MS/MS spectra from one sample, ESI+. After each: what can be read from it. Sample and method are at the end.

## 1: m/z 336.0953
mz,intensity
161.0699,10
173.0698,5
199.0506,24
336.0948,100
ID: C16H15N3NaO4+; most likely C16H15N3O4 as [M+Na]+. No structure assigned. (p = 0.83). Retention 228 s.

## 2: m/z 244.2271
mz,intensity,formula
83.0860,8,C6H11+
114.0915,28,C6H12NO+
114.1279,11,C7H16N+
128.1434,16,C8H18N+
158.1174,7,C8H16NO2+
198.2215,85,C13H28N+
199.2249,14,
244.2268,100,C14H30NO2+ precursor
ID: C14H30NO2+; most likely C14H29NO2 as [M+H]+. No structure assigned. Class: Carboxylic acids and derivatives. This scan alone may not settle the call. (p = 0.92). Retention 230 s.

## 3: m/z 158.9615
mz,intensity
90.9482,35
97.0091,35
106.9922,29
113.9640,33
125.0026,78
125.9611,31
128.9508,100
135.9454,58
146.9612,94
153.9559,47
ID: Likely inorganic or metal-containing ion. (p = 0.80). Retention 229 s.

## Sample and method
Acquired on: Q Exactive
Preparation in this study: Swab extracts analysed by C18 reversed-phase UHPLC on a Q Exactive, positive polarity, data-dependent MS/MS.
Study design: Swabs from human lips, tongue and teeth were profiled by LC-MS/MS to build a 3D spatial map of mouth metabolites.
Method: C18 RP-UHPLC, Q Exactive, positive mode
Run type: standard
Dataset: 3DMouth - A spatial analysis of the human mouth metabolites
